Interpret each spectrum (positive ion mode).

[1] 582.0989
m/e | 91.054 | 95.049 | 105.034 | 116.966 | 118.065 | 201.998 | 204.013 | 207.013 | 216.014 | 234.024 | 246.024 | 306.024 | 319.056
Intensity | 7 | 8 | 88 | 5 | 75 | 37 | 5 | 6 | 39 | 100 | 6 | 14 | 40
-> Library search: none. No confident formula. By mass alone: 118.065 C8H8N+, 95.049 C6H7O+, 91.054 C7H7+. Collision energy 60.

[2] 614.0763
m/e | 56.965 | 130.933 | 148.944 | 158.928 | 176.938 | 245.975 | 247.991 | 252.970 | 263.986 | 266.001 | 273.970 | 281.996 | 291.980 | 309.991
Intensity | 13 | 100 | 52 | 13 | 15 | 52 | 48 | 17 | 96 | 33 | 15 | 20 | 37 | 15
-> Likely inorganic or metal-containing ion. Collision energy 80.

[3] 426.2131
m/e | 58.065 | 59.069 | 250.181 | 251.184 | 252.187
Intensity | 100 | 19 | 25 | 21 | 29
assignment | C3H8N+ | - | C15H24NO2+ | - | C19H24+•
-> [M+H]+ of C21H31NO8; a weak lead is O-Desmethyltramadol glucuronide, CN(C)CC1CCCCC1(O)c1cccc(OC2OC(C(=O)O)C(O)C(O)C2O)c1 or something close to it. Collision energy 15.
Ranked candidates for C21H31NO8 [M+H]+: 0.55 O-Desmethyltramadol glucuronide, CN(C)CC1CCCCC1(O)c1cccc(OC2OC(C(=O)O)C(O)C(O)C2O)c1; 0.05 CN(C)CC1CCCCC1(OC1OC(C(=O)O)C(O)C(O)C1O)c1cccc(O)c1; 0.40 other

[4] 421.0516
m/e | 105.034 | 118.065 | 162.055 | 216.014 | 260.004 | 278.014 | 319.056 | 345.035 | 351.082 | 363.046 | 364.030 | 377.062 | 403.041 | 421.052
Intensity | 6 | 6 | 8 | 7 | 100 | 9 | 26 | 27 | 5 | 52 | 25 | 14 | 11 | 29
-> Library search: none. Ranked ion formulas (unconfirmed): C17H13N2O11+ (92% of fragment height). Top candidate: [M+H]+ of C17H12N2O11. Assuming C17H13N2O11+: peaks explained: 403.041 C17H11N2O10+, 377.062 C16H13N2O9+, 364.030 C15H10NO10+, 363.046 C15H11N2O9+, 345.035 C15H9N2O8+, 319.056 C14H11N2O7+, 278.014 C8H8NO10+, 260.004 C8H6NO9+, 216.014 C7H6NO7+, 162.055 C9H8NO2+, 118.065 C8H8N+, 105.034 C7H5O+. Losses from the precursor: H2O to 403.041, CO2 to 377.062. Collision energy 20.

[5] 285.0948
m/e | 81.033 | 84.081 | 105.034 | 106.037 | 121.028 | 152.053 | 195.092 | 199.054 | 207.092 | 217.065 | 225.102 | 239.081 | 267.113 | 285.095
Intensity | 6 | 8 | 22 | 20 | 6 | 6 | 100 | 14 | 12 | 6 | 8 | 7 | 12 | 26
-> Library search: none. No confident formula. By mass alone: 84.081 C5H10N+, 81.033 C5H5O+. Collision energy 40.

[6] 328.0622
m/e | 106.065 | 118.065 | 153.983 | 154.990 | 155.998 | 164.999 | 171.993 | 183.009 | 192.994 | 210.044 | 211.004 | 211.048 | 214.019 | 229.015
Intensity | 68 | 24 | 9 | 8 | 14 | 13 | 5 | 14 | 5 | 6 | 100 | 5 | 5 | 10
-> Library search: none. Ranked ion formulas (unconfirmed): C14H16Cl2N3O2+ (86% of fragment height). By mass alone: 118.065 C8H8N+, 106.065 C7H8N+. Collision energy 40.

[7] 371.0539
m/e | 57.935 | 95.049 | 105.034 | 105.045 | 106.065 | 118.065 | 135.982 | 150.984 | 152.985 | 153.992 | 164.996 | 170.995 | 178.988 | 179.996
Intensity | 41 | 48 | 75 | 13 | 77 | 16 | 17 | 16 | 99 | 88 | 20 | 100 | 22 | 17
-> Reads as iron adduct ion (FeC13H19N2O7+). Collision energy 80.

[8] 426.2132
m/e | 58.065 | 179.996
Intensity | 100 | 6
assignment | C3H8N+ | -
-> [M+H]+ of C21H31NO8; a weak lead is O-Desmethyltramadol glucuronide, CN(C)CC1CCCCC1(O)c1cccc(OC2OC(C(=O)O)C(O)C(O)C2O)c1 or something close to it. This scan alone may not settle the call. Collision energy 40.
Ranked candidates for C21H31NO8 [M+H]+: 0.62 O-Desmethyltramadol glucuronide, CN(C)CC1CCCCC1(O)c1cccc(OC2OC(C(=O)O)C(O)C(O)C2O)c1; 0.38 other

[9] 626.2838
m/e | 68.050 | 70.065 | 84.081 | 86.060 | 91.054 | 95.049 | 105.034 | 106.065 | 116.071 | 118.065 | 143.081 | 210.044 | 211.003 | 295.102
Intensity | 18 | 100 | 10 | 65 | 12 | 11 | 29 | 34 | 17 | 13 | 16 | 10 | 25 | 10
assignment | C4H6N+ | C4H8N+ | C5H10N+ | C4H8NO+ | C7H7+ | C6H7O+ | C7H5O+ | C7H8N+ | C5H10NO2+ | C8H8N+ | C6H11N2O2+ | - | - | C16H15N4S+
-> Tentative composition C32H44N5O4S2+. Collision energy 80.

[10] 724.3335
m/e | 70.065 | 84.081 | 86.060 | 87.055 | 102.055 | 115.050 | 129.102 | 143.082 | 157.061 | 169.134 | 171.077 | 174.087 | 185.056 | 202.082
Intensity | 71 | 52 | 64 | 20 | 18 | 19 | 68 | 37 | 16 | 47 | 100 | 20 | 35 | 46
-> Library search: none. No confident formula. By mass alone: 174.087 C6H12N3O3+, 171.077 C7H11N2O3+, 169.134 C9H17N2O+, 157.061 C6H9N2O3+, 143.082 C6H11N2O2+, 129.102 C6H13N2O+, 115.050 C4H7N2O2+, 102.055 C4H8NO2+, 87.055 C3H7N2O+, 86.060 C4H8NO+, 84.081 C5H10N+, 70.065 C4H8N+. Collision energy 50.

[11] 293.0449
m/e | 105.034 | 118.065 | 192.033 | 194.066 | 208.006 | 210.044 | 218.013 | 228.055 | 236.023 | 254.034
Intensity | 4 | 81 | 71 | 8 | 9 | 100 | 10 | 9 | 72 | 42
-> Reads as calcium adduct ion (CaC11H13N2O5+). Collision energy 30.

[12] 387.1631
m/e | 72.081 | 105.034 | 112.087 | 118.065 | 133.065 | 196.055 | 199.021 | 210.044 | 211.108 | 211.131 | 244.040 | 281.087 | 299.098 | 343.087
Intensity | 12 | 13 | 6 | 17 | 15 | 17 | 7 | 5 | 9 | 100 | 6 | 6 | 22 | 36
assignment | - | C7H5O+ | - | - | C9H9O+ | - | C6H8NaO6+ | - | - | C10H20NaO3+ | - | C10H17O9+ | - | -
-> Tentative composition C16H28NaO9+. This scan alone may not settle the call. Collision energy 40.

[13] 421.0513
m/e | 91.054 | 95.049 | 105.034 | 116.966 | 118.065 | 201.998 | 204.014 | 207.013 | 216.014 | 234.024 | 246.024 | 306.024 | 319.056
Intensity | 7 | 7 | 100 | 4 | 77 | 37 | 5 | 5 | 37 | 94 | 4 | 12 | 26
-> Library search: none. Ranked ion formulas (unconfirmed): C17H18BrN4O4+ (97% of fragment height). By mass alone: 118.065 C8H8N+, 95.049 C6H7O+, 91.054 C7H7+. Collision energy 50.

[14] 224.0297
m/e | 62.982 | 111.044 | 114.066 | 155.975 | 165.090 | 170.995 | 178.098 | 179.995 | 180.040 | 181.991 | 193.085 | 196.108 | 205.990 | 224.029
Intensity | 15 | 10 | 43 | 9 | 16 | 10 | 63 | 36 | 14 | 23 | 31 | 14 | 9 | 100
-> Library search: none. No confident formula. Losses from the precursor: CO2 to 180.040. Collision energy 30.

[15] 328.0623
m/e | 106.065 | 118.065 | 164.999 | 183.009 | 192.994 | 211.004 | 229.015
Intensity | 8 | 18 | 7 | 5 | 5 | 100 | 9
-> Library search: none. No confident formula. By mass alone: 118.065 C8H8N+, 106.065 C7H8N+. Collision energy 30.

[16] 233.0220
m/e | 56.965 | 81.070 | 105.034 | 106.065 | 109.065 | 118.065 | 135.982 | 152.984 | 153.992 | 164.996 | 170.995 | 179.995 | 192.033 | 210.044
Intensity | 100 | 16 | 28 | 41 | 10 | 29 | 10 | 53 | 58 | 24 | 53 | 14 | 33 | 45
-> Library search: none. No confident formula. By mass alone: 109.065 C7H9O+, 81.070 C6H9+. Collision energy 50.

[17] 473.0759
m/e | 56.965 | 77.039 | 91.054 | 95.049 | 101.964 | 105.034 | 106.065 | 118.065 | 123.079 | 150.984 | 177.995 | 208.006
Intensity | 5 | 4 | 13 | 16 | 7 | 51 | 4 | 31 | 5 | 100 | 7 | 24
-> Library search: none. No confident formula. By mass alone: 118.065 C8H8N+, 95.049 C6H7O+, 91.054 C7H7+. Collision energy 80.

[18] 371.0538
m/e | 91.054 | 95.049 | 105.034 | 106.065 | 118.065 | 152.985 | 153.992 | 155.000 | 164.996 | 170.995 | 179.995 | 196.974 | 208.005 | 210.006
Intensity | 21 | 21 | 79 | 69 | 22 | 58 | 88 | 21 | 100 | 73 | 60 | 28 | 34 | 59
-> Reads as iron adduct ion (FeC13H19N2O7+). Collision energy 60.

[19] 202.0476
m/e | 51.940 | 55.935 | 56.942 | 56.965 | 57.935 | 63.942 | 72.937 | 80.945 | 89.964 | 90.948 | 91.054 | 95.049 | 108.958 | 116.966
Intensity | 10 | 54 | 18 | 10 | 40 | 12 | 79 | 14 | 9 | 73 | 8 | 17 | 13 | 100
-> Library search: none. No confident formula. By mass alone: 95.049 C6H7O+, 91.054 C7H7+. Collision energy 80.

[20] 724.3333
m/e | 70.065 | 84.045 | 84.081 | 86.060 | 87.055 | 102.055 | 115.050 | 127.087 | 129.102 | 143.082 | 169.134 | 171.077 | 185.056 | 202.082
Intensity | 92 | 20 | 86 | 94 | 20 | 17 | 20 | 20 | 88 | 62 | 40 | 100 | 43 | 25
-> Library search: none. No confident formula. By mass alone: 171.077 C7H11N2O3+, 169.134 C9H17N2O+, 143.082 C6H11N2O2+, 129.102 C6H13N2O+, 127.087 C6H11N2O+, 115.050 C4H7N2O2+, 102.055 C4H8NO2+, 87.055 C3H7N2O+, 86.060 C4H8NO+, 84.081 C5H10N+, 84.045 C4H6NO+, 70.065 C4H8N+. Collision energy 60.

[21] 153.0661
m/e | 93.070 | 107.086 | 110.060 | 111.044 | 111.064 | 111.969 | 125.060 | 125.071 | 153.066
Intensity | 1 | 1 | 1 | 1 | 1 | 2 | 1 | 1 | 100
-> The ion is C7H9N2O2+. May be an in-source fragment. Collision energy 15.

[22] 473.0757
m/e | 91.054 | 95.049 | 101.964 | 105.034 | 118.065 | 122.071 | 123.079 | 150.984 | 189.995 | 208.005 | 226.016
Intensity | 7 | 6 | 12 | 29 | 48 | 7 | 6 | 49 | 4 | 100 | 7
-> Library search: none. No confident formula. By mass alone: 122.071 C6H8N3+, 118.065 C8H8N+, 95.049 C6H7O+, 91.054 C7H7+. Collision energy 60.

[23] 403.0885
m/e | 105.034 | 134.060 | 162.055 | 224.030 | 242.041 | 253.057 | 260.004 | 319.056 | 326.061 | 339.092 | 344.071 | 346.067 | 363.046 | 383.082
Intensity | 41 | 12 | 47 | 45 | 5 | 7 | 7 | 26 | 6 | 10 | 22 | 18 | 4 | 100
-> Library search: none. No confident formula. Losses from the precursor: HF to 383.082. Collision energy 20.

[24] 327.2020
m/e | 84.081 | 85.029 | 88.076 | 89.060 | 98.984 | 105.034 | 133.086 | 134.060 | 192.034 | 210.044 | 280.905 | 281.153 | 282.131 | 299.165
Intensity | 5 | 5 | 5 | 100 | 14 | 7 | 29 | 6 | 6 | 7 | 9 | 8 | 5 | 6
assignment | - | C4H5O2+ | - | C4H9O2+ | - | C7H5O+ | C6H13O3+ | - | - | - | - | - | - | -
-> Tentatively heptaethylene glycol, OCCOCCOCCOCCOCCOCCOCCO (C14H30O8, [M+H]+). Collision energy 30.
Ranked candidates for C14H30O8 [M+H]+: 0.62 heptaethylene glycol, OCCOCCOCCOCCOCCOCCOCCO; 0.38 other

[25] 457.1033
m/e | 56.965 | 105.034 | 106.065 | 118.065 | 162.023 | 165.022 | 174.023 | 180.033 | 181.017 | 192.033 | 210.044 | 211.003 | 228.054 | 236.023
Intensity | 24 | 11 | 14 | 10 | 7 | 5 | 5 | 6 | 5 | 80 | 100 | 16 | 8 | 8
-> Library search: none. No confident formula. By mass alone: 118.065 C8H8N+, 106.065 C7H8N+. Collision energy 60.

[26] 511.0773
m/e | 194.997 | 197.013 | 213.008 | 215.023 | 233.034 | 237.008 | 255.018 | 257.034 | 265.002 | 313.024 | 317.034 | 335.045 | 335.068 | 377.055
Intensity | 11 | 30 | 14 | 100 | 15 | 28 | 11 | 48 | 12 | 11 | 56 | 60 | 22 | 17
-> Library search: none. Ranked ion formulas (unconfirmed): C18H25O13P2+ (97% of fragment height); C23H21NaO10P+ (97% of fragment height). Losses from the precursor: C6H8O6 to 335.045. Collision energy 30.

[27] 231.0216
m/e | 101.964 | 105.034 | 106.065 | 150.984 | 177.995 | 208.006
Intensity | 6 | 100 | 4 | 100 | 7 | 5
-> Reads as iron adduct ion (FeC10H11N2O+). Collision energy 50.

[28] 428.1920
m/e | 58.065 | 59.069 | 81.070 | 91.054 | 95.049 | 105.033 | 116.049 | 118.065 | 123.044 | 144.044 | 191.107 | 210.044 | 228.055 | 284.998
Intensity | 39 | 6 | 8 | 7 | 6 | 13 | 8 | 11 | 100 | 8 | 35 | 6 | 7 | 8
assignment | C3H8N+ | - | C6H9+ | C7H7+ | C6H7O+ | C7H5O+ | C8H6N+ | C8H8N+ | C7H7O2+ | C9H6NO+ | C12H15O2+ | - | - | -
-> Tentative composition C20H30NO9+. This scan alone may not settle the call. Collision energy 50.

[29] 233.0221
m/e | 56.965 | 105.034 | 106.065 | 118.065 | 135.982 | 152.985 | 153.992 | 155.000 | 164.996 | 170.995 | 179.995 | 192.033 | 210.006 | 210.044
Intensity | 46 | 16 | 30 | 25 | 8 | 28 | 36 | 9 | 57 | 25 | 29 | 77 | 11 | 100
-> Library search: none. No confident formula. Collision energy 40.

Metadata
Organism listed for the study: Homo sapiens
Study: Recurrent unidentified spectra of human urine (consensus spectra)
